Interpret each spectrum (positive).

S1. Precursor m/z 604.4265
117.091   999 [C6H13O2+] | 115.076   346 [C6H11O2+] | 175.133   315 [C9H19O3+] | 89.060   180 [C4H9O2+] | 147.102   120 [C7H15O3+] | 97.065   110 [C6H9O+] | 307.211   106 [C15H31O6+] | 173.117   98 [C9H17O3+] | 75.045   89 [C3H7O2+] | 101.096   87 [C6H13O+] | 133.086   69 [C6H13O3+] | 315.378   68 | 157.123   59 [C9H17O2+] | 263.185   53 [C13H27O5+]
Annotation: Ion C28H62NO12+, likely [M+NH4]+ of C28H58O12; structure open. Retention time: 9.7 min.

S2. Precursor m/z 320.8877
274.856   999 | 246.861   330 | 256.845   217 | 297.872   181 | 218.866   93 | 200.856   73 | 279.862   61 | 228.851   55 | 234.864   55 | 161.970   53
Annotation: Likely inorganic or metal-containing ion. Retention time: 7.7 min.

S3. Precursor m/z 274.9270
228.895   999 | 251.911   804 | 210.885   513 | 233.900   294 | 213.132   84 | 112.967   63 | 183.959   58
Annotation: Likely inorganic or metal-containing ion. Retention time: 15.1 min.

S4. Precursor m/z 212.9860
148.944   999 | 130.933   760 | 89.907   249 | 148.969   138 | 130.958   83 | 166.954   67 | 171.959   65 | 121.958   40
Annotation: Likely inorganic or metal-containing ion. Retention time: 10.3 min.

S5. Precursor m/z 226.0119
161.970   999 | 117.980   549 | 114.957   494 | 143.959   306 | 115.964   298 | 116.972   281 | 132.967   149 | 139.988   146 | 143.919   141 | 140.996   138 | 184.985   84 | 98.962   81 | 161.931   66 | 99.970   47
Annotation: Likely inorganic or metal-containing ion. Retention time: 9.8 min.

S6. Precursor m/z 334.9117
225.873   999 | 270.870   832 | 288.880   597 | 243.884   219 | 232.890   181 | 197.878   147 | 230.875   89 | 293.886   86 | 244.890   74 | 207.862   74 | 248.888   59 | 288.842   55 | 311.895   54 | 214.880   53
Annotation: Likely inorganic or metal-containing ion. Retention time: 13.1 min.

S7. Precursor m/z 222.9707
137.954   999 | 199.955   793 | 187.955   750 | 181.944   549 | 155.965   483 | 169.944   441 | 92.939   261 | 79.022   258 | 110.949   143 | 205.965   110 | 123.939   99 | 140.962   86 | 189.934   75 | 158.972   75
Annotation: Likely inorganic or metal-containing ion. Retention time: 1.5 min.

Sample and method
Acquired on: Q Exactive
Treatment: mixed metals added (Zn, Fe, Cu, Co, Ni, Mn)
Dose: 100
Setting: pH 2
Run type: standard
Material: siderophore standard mixture
Study: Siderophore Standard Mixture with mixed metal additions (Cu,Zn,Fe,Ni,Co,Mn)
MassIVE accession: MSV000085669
